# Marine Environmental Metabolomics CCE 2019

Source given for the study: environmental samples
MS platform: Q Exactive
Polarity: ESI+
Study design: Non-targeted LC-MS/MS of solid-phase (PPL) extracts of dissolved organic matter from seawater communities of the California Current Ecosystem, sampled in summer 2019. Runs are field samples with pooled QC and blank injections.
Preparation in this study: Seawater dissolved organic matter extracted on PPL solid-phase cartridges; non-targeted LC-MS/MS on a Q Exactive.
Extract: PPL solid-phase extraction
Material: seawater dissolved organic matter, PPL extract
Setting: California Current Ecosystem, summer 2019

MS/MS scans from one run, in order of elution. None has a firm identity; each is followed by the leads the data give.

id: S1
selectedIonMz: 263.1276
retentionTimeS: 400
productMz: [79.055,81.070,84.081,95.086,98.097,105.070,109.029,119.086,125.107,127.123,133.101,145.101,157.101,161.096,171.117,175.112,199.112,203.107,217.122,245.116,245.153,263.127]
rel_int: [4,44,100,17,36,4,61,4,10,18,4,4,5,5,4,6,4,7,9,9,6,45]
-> Small ions: 127.123 C7H15N2+, 125.107 C7H13N2+, 109.029 C6H5O2+, 98.097 C6H12N+, 95.086 C7H11+, 84.081 C5H10N+, 81.070 C6H9+.

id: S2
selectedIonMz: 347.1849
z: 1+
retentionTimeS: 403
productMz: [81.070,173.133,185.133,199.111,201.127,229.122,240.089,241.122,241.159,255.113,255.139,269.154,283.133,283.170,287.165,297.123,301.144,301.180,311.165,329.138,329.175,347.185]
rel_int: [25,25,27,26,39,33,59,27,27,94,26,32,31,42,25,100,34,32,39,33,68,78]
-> Composition C20H27O5+; not identified further. Estimated probability 1.00.
Peaks: 347.185 = C20H27O5+ precursor | 329.175 = C20H25O4+ (loss of H2O) | 311.165 = C20H23O3+ (loss of 2 H2O) | 301.180 = C19H25O3+ (loss of CH2O2) | 301.144 = C18H21O4+ (loss of C2H6O) | 287.165 = C18H23O3+ (loss of C2H4O2) | 283.170 = C19H23O2+ (loss of CH2O2 + H2O) | 283.133 = C18H19O3+ (loss of C2H8O2) | 269.154 = C18H21O2+ (loss of C2H6O3) | 255.139 = C17H19O2+ (loss of C3H8O3) | 241.159 = C17H21O+ (loss of C3H6O4) | 229.122 = C15H17O2+ (loss of C5H10O3) | 201.127 = C14H17O+ (loss of C6H10O4) | 199.111 = C14H15O+ (loss of C6H12O4) | 185.133 = C14H17+ (loss of C6H10O5) | 173.133 = C13H17+ (loss of C7H10O5) | 81.070 = C6H9+

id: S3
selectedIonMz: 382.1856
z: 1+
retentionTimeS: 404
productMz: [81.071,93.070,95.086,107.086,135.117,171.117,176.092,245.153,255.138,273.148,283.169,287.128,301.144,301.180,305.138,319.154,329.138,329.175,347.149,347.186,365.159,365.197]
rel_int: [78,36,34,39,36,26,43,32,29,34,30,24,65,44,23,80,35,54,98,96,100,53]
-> Composition C19H28NO7+; not identified further. Estimated probability 0.99.
Peaks: 347.149 = C19H23O6+ (loss of H2O + NH3) | 319.154 = C18H23O5+ (loss of CH5NO2) | 305.138 = C17H21O5+ (loss of C2H7NO2) | 301.144 = C18H21O4+ (loss of CH7NO3) | 287.128 = C17H19O4+ (loss of C2H9NO3) | 273.148 = C17H21O3+ (loss of C2H7NO4) | 255.138 = C17H19O2+ (loss of C2H9NO5) | 176.092 = C7H14NO4+ | 171.117 = C13H15+ | 135.117 = C10H15+ | 107.086 = C8H11+ | 95.086 = C7H11+ | 93.070 = C7H9+ | 81.071 = C6H9+

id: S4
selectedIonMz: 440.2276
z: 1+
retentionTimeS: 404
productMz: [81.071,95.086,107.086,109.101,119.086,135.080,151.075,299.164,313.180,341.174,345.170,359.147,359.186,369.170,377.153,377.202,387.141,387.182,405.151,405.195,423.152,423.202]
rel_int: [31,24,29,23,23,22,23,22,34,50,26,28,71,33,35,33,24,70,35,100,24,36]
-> Ion C22H34NO8+, likely [M+NH4]+ of C22H30O8; structure open. A better scan would help confirm this. Estimated probability 0.88.
Peaks: 423.202 = C22H31O8+ (loss of NH3) | 387.182 = C22H27O6+ (loss of 2 H2O + NH3) | 359.186 = C21H27O5+ (loss of CH7NO3) | 345.170 = C20H25O5+ (loss of C2H9NO3) | 313.180 = C20H25O3+ (loss of C2H9NO5) | 151.075 = C9H11O2+ | 135.080 = C9H11O+ | 119.086 = C9H11+ | 109.101 = C8H13+ | 107.086 = C8H11+ | 95.086 = C7H11+ | 81.071 = C6H9+

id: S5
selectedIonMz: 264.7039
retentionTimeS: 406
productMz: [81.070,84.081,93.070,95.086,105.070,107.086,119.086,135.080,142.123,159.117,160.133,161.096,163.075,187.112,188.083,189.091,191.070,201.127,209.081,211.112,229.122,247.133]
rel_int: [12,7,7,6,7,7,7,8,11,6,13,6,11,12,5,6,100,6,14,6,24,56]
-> Unassigned.

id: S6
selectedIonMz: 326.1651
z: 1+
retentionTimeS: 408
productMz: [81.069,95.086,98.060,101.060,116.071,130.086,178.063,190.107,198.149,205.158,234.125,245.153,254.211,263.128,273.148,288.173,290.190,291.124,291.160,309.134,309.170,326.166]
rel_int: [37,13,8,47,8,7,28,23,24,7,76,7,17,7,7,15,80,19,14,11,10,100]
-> Mass differences fit HCl to 290.190. Small ions: 116.071 C5H10NO2+, 101.060 C5H9O2+, 98.060 C5H8NO+, 95.086 C7H11+.

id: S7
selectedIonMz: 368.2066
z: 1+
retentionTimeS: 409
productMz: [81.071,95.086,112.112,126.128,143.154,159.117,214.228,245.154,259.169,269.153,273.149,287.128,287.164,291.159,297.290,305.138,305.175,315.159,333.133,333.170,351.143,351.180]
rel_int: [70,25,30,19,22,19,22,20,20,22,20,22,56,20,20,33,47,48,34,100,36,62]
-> Composition C19H30NO6+; not identified further. Estimated probability 1.00.
Peaks: 351.180 = C19H27O6+ (loss of NH3) | 315.159 = C19H23O4+ (loss of 2 H2O + NH3) | 305.175 = C18H25O4+ (loss of CH5NO2) | 305.138 = C17H21O5+ (loss of C2H9NO) | 287.164 = C18H23O3+ (loss of CH7NO3) | 287.128 = C17H19O4+ (loss of C2H11NO2) | 273.149 = C17H21O3+ (loss of C2H9NO3) | 269.153 = C18H21O2+ (loss of CH9NO4) | 259.169 = C17H23O2+ (loss of C2H7NO4) | 245.154 = C16H21O2+ (loss of C3H9NO4) | 159.117 = C12H15+ | 95.086 = C7H11+ | 81.071 = C6H9+

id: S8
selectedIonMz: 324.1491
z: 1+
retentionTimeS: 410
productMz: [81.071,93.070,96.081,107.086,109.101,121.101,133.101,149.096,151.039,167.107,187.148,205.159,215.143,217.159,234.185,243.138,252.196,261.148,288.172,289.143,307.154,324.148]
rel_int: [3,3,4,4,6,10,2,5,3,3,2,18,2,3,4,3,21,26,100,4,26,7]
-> Mass differences fit HCl to 288.172. Small ions: 149.096 C10H13O+, 109.101 C8H13+.

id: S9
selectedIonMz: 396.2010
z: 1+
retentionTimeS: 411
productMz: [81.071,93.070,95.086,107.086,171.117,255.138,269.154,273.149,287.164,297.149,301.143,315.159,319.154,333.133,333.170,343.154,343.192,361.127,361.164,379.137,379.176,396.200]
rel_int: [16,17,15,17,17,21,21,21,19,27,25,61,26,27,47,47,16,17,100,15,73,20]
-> Ion C20H30NO7+, likely [M+NH4]+ of C20H26O7; structure open. Estimated probability 0.96.
Peaks: 396.200 = C20H30NO7+ precursor | 379.176 = C20H27O7+ (loss of NH3) | 315.159 = C19H23O4+ (loss of CH7NO3) | 301.143 = C18H21O4+ (loss of C2H9NO3) | 297.149 = C19H21O3+ (loss of CH9NO4) | 273.149 = C17H21O3+ (loss of C3H9NO4) | 269.154 = C18H21O2+ (loss of C2H9NO5) | 255.138 = C17H19O2+ (loss of C3H11NO5) | 171.117 = C13H15+ | 107.086 = C8H11+ | 95.086 = C7H11+ | 93.070 = C7H9+ | 81.071 = C6H9+

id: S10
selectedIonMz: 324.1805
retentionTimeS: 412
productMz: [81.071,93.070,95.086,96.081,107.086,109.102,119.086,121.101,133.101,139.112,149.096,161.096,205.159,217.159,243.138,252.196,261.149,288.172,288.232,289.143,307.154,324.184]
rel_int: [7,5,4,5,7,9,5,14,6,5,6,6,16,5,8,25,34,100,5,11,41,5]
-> Composition C17H26NO5+; not identified further. Estimated probability 0.98.
Peaks: 324.184 = C17H26NO5+ precursor | 307.154 = C17H23O5+ (loss of NH3) | 289.143 = C17H21O4+ (loss of H2O + NH3) | 261.149 = C16H21O3+ (loss of CH5NO2) | 252.196 = C15H26NO2+ (loss of C2O3) | 243.138 = C16H19O2+ (loss of CH7NO3) | 217.159 = C15H21O+ (loss of C2H5NO4) | 205.159 = C14H21O+ (loss of C3H5NO4) | 161.096 = C11H13O+ (loss of C6H13NO4) | 149.096 = C10H13O+ (loss of C7H13NO4) | 139.112 = C9H15O+ (loss of C8H11NO4) | 119.086 = C9H11+ | 109.102 = C8H13+ | 107.086 = C8H11+ | 95.086 = C7H11+ | 93.070 = C7H9+ | 81.071 = C6H9+

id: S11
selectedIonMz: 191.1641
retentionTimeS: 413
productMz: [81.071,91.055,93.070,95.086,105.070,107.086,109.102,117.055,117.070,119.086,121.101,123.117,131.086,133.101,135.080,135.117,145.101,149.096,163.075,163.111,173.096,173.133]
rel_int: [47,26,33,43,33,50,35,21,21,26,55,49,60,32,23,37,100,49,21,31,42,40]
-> Not annotated.

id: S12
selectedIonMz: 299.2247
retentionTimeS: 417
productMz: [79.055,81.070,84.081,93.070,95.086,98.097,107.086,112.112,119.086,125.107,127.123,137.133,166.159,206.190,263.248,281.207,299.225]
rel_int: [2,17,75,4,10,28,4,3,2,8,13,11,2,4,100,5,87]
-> Mass differences fit HCl to 263.248. Small ions: 137.133 C10H17+, 127.123 C7H15N2+, 125.107 C7H13N2+, 98.097 C6H12N+, 95.086 C7H11+, 84.081 C5H10N+, 81.070 C6H9+.

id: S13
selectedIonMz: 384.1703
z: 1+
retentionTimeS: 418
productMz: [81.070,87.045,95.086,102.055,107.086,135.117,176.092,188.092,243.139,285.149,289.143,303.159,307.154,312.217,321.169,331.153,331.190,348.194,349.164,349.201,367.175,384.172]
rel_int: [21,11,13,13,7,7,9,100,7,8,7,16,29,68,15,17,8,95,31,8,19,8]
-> Small ions: 107.086 C8H11+, 102.055 C4H8NO2+, 95.086 C7H11+, 87.045 C4H7O2+, 81.070 C6H9+.

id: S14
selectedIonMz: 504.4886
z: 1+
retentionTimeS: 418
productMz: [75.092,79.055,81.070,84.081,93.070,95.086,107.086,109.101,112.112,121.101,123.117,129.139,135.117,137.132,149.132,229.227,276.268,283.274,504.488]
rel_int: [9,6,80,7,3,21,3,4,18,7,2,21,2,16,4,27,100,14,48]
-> Ion formula probably C32H62N3O+. This ion alone may not settle the call. Estimated probability 0.75.
Peaks: 504.488 = C32H62N3O+ precursor | 229.227 = C13H29N2O+ | 137.132 = C10H17+ | 129.139 = C7H17N2+ | 112.112 = C7H14N+ | 95.086 = C7H11+ | 84.081 = C5H10N+ | 81.070 = C6H9+ | 79.055 = C6H7+ | 75.092 = C3H11N2+

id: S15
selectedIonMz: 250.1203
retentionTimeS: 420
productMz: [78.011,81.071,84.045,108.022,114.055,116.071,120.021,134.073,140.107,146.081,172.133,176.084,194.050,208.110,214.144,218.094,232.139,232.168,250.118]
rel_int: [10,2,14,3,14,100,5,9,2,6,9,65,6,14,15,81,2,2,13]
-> Ion C11H21ClNO3+, likely [M+H]+ of C11H20ClNO3; structure open. Estimated probability 0.88.
Peaks: 250.118 = C11H21ClNO3+ precursor | 218.094 = C10H17ClNO2+ (loss of CH4O) | 214.144 = C11H20NO3+ (loss of HCl) | 208.110 = C9H19ClNO2+ (loss of C2H2O) | 176.084 = C8H15ClNO+ (loss of C3H6O2) | 172.133 = C9H18NO2+ (loss of C2H3ClO) | 146.081 = C6H12NO3+ (loss of C5H9Cl) | 134.073 = C6H13ClN+ (loss of C5H8O3) | 120.021 = C4H7ClNO+ (loss of C7H14O2) | 116.071 = C5H10NO2+ (loss of C6H11ClO) | 114.055 = C5H8NO2+ (loss of C6H13ClO) | 84.045 = C4H6NO+ (loss of C7H15ClO2) | 78.011 = C2H5ClN+ (loss of C9H16O3)

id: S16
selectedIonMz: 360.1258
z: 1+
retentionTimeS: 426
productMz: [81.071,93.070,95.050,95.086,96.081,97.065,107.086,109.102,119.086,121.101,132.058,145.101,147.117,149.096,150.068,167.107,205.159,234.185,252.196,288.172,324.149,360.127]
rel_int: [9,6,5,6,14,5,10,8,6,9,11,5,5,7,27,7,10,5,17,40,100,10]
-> Mass differences fit HCl to 324.149. Small ions: 149.096 C10H13O+, 119.086 C9H11+, 109.102 C8H13+, 107.086 C8H11+, 96.081 C6H10N+, 95.086 C7H11+, 93.070 C7H9+, 81.071 C6H9+.

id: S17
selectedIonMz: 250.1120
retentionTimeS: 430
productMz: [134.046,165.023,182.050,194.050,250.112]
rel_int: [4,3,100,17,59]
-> Tentatively N-(3-methylbut-2-enyl)-2-methylsulfanyl-7H-purin-6-amine, CSc1nc(NCC=C(C)C)c2[nH]cnc2n1 (C11H15N5S, [M+H]+). Estimated probability 0.61.
Possible structures for C11H15N5S [M+H]+ (probability): N-(3-methylbut-2-enyl)-2-methylsulfanyl-7H-purin-6-amine, CSc1nc(NCC=C(C)C)c2[nH]cnc2n1 (61%) | other (39%)
Peaks: 250.112 = C11H16N5S+ precursor | 194.050 = C7H8N5S+ (loss of C4H8) | 182.050 = C6H8N5S+ (loss of C5H8) | 134.046 = C5H4N5+ (loss of C6H12S)

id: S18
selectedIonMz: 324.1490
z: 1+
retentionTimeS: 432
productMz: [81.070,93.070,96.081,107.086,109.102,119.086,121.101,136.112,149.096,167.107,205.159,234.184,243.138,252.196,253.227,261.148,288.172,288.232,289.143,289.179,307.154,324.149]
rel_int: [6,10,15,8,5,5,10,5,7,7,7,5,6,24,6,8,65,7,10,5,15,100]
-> Mass differences fit HCl to 288.172. Small ions: 149.096 C10H13O+, 119.086 C9H11+, 109.102 C8H13+, 107.086 C8H11+, 96.081 C6H10N+, 93.070 C7H9+, 81.070 C6H9+.

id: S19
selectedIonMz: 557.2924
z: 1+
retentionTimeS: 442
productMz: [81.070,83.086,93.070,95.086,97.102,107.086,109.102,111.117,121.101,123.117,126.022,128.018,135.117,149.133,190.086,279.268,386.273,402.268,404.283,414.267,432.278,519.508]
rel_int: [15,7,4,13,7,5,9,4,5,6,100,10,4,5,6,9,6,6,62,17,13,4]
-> Ion C24H49N2O8S2+, likely [M+H]+ of C24H48N2O8S2; structure open. Estimated probability 0.78.
Possible structures for C24H48N2O8S2 [M+H]+ (probability): O=C(CCCCCCCCCCCCCCCCCCC(=O)NCCS(=O)(=O)O)NCCS(=O)(=O)O (in silico) (10%) | other (90%)
Peaks: 414.267 = C22H40NO4S+ (loss of C2H9NO4S) | 404.283 = C21H42NO4S+ (loss of C3H7NO4S) | 402.268 = C21H40NO4S+ (loss of C3H9NO4S) | 386.273 = C21H40NO3S+ (loss of C3H9NO5S) | 190.086 = C11H12NO2+ | 149.133 = C11H17+ | 135.117 = C10H15+ | 126.022 = C2H8NO3S+ | 123.117 = C9H15+ | 109.102 = C8H13+ | 107.086 = C8H11+ | 97.102 = C7H13+ | 95.086 = C7H11+ | 93.070 = C7H9+ | 83.086 = C6H11+ | 81.070 = C6H9+

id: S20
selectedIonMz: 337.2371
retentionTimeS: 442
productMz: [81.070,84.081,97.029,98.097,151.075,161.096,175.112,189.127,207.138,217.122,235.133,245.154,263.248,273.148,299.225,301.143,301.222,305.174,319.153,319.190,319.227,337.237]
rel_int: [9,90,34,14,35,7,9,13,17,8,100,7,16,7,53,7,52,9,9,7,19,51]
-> Mass differences fit H2O to 319.227. Small ions: 161.096 C11H13O+, 98.097 C6H12N+, 97.029 C5H5O2+, 84.081 C5H10N+, 81.070 C6H9+.

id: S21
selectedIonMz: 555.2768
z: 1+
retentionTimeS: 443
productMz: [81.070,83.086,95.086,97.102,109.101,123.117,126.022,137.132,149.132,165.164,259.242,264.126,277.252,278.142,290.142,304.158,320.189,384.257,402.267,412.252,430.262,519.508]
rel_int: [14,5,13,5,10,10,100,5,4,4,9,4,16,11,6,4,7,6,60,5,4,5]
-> Ion C24H47N2O8S2+, likely [M+H]+ of C24H46N2O8S2; structure open. Estimated probability 0.76.
Peaks: 412.252 = C22H38NO4S+ (loss of C2H9NO4S) | 259.242 = C19H31+ | 165.164 = C12H21+ | 137.132 = C10H17+ | 126.022 = C2H8NO3S+ | 123.117 = C9H15+ | 109.101 = C8H13+ | 97.102 = C7H13+ | 95.086 = C7H11+ | 83.086 = C6H11+ | 81.070 = C6H9+

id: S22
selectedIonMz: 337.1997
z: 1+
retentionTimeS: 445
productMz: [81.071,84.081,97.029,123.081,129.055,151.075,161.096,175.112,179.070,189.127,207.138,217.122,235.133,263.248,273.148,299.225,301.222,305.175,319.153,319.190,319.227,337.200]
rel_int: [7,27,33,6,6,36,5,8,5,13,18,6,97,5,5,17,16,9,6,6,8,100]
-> Small ions: 129.055 C6H9O3+, 123.081 C8H11O+, 97.029 C5H5O2+, 84.081 C5H10N+, 81.071 C6H9+.
